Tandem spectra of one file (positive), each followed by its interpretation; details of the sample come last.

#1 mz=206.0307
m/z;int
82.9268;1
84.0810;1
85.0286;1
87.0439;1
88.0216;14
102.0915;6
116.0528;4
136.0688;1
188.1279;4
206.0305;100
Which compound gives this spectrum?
Ranked ion formulas (unconfirmed): C7H12NO2S2+ (75% of fragment height). Under C7H12NO2S2+: fragment formulas: 116.0528 C5H10NS+, 102.0915 C5H12NO+, 88.0216 C3H6NS+, 87.0439 C4H7O2+, 85.0286 C4H5O2+, 84.0810 C5H10N+. RT 0.7 min.

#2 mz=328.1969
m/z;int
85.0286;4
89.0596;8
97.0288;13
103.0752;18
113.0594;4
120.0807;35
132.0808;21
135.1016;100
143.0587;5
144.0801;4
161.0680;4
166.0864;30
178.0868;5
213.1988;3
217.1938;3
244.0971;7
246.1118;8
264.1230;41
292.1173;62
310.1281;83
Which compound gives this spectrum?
Small ions: 135.1016 C6H15O3+, 120.0807 C8H10N+, 103.0752 C5H11O2+, 97.0288 C5H5O2+, 89.0596 C4H9O2+. Often a marker: 120.0807 (phenylalanine immonium); isomers are possible. RT 0.8 min.

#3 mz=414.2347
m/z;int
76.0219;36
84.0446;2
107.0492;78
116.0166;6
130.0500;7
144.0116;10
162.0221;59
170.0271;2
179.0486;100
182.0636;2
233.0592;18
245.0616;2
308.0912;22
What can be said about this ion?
Small ions: 130.0500 C5H8NO3+, 107.0492 C7H7O+. RT 1.5 min.

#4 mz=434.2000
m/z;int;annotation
75.0445;3;
85.0286;7;C4H5O2+
97.0288;2;
103.0543;8;C8H7+
119.0492;8;C8H7O+
121.0651;3;
131.0492;100;C9H7O+
137.0600;12;C8H9O2+
138.0676;3;
148.0516;10;
151.0757;6;C9H11O2+
161.0600;3;
163.0755;84;C10H11O2+
166.0627;19;C9H10O3+•
179.0707;3;
181.0860;37;C10H13O3+
219.1020;3;
237.1128;17;C13H17O4+
255.1226;46;C13H19O5+
What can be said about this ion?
Tentatively COc1cc(C=CCO)ccc1OC(CO)COC1OC(CO)C(O)C(O)C1O or a related isomer (C19H28O10, [M+NH4]+). Estimated probability 0.52. RT 1.8 min.
Possible structures for C19H28O10 [M+NH4]+ (probability): COc1cc(C=CCO)ccc1OC(CO)COC1OC(CO)C(O)C(O)C1O (0.28); COc1cc(C=CCOC(CO)COC2OC(CO)C(O)C(O)C2O)ccc1O (0.13); other (0.59)

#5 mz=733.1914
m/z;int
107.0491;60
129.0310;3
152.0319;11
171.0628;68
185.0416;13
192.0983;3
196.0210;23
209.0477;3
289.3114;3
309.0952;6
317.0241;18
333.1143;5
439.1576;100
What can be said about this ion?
Ranked ion formulas (unconfirmed): C27H38N2NaO20+ (94% of fragment height). Small ions: 107.0491 C7H7O+. RT 1.9 min.

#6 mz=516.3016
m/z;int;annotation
76.0213;2;
85.0285;38;C4H5O2+
87.0078;10;C3H3O3+
97.0286;15;C5H5O2+
99.0440;3;
101.0962;30;C6H13O+
105.0183;31;C3H5O4+
109.0285;11;C6H5O2+
115.0391;4;C5H7O3+
127.0390;40;C6H7O3+
133.0495;2;
145.0495;10;C6H9O4+
159.0287;3;
159.1385;13;C9H19O2+
162.0224;4;
177.1486;100;C9H21O3+
179.0485;4;C13H7O+
213.0394;3;
231.0509;14;C9H11O7+
241.1256;4;
259.7635;3;
293.7543;2;
330.7363;2;
516.3016;38;precursor
Annotation?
Likely formula C22H42O12 ([M+NH4]+, ion C22H46NO12+). Estimated probability 0.84. RT 2.3 min.

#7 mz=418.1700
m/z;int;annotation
85.0286;2;
91.0754;85;C4H11O2+
149.0235;100;C8H5O3+
221.0812;34;C12H13O4+
239.0921;7;C12H15O5+
Identity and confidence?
Likely formula C18H24O10 ([M+NH4]+, ion C18H28NO10+). Estimated probability 0.82. RT 2.4 min.

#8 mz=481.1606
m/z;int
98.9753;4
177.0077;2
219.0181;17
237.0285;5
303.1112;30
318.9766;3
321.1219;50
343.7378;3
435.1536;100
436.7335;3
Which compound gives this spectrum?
Ranked ion formulas (unconfirmed): C17H29N4O10S+ (86% of fragment height). Mass differences fit CH2O2 to 435.1536. RT 2.5 min.

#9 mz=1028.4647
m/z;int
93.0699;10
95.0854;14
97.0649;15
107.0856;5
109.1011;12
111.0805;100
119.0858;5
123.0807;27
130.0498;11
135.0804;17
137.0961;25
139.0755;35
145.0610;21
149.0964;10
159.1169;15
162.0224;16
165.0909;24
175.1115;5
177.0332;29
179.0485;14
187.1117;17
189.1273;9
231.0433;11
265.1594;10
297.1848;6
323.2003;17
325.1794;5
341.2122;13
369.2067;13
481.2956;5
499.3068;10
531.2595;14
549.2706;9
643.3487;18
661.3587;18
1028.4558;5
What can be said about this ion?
Small ions: 159.1169 C12H15+, 149.0964 C10H13O+, 145.0610 C5H9N2O3+, 137.0961 C9H13O+, 135.0804 C9H11O+, 130.0498 C5H8NO3+, 123.0807 C8H11O+, 119.0858 C9H11+, 111.0805 C7H11O+, 109.1011 C8H13+, 107.0856 C8H11+, 97.0649 C6H9O+, 95.0854 C7H11+, 93.0699 C7H9+. RT 2.7 min.

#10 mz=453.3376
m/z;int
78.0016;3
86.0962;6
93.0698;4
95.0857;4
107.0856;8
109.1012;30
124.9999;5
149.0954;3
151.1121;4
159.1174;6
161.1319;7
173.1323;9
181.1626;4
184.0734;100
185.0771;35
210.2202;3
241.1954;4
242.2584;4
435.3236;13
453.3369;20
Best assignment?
Small ions: 173.1323 C13H17+, 161.1319 C12H17+, 159.1174 C12H15+, 109.1012 C8H13+, 107.0856 C8H11+, 86.0962 C5H12N+. RT 3.0 min.

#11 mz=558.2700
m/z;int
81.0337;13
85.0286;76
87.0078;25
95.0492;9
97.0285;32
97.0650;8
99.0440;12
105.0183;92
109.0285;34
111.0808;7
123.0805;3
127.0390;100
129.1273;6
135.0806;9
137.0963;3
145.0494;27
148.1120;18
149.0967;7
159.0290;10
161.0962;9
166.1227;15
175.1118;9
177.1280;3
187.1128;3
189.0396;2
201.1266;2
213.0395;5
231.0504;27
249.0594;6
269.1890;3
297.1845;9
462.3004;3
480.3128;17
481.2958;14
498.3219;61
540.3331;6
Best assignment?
Ranked ion formulas (unconfirmed): C30H40NO9+ (85% of fragment height). If right, neutral C30H36O9, [M+NH4]+. Under C30H40NO9+: fragments: 297.1845 C20H25O2+, 231.0504 C9H11O7+, 213.0395 C9H9O6+, 175.1118 C12H15O+, 166.1227 C10H16NO+, 161.0962 C11H13O+, 159.0290 C6H7O5+, 149.0967 C10H13O+, 145.0494 C6H9O4+, 135.0806 C9H11O+, 129.1273 C8H17O+, 127.0390 C6H7O3+, 111.0808 C7H11O+, 109.0285 C6H5O2+, 105.0183 C3H5O4+, 99.0440 C5H7O2+, 97.0650 C6H9O+, 97.0285 C5H5O2+, 95.0492 C6H7O+, 87.0078 C3H3O3+, 85.0286 C4H5O2+, 81.0337 C5H5O+. RT 3.2 min.

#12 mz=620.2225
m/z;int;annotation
85.0285;8;C4H5O2+
87.0079;4;C3H3O3+
97.0285;19;C5H5O2+
99.0438;2;
105.0185;10;C3H5O4+
109.0286;5;C6H5O2+
115.0389;5;C5H7O3+
127.0392;10;C6H7O3+
145.0494;6;C6H9O4+
149.0235;100;C8H5O3+
159.0287;2;
167.0340;6;C8H7O4+
177.0550;2;
223.0965;26;C12H15O4+
What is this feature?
Best ion formula, uncertain: C26H38NO16+. Estimated probability 0.81. RT 3.3 min.

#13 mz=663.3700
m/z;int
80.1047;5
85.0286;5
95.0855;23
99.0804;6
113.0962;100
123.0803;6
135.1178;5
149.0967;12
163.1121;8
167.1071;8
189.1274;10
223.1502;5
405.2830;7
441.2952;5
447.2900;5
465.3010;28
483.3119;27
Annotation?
Small ions: 167.1071 C10H15O2+, 163.1121 C11H15O+, 149.0967 C10H13O+, 123.0803 C8H11O+, 113.0962 C7H13O+, 99.0804 C6H11O+, 95.0855 C7H11+. RT 3.8 min.

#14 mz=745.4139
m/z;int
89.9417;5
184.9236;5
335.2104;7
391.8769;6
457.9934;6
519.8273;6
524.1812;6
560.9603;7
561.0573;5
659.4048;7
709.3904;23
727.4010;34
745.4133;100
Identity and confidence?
Best ion formula, uncertain: C39H62NaO12+. RT 4.1 min.

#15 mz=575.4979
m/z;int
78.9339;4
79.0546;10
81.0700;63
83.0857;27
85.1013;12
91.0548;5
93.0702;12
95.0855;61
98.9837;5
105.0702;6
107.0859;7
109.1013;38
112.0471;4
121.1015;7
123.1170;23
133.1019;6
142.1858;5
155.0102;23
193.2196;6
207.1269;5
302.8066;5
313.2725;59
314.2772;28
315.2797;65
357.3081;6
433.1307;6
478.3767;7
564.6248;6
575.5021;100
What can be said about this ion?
Small ions: 133.1019 C10H13+, 123.1170 C9H15+, 121.1015 C9H13+, 109.1013 C8H13+, 107.0859 C8H11+, 105.0702 C8H9+, 95.0855 C7H11+, 93.0702 C7H9+, 91.0548 C7H7+, 85.1013 C6H13+, 83.0857 C6H11+, 81.0700 C6H9+, 79.0546 C6H7+. RT 4.9 min.

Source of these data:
Source: Cucumis melo
Acquired on: Q Exactive
Run details: material: root, middle section; time: 5 days; treatment: Pseudomonas 1606 plus Bacillus 3610
Title: bacterized roots
Keywords: Bacterized melon roots
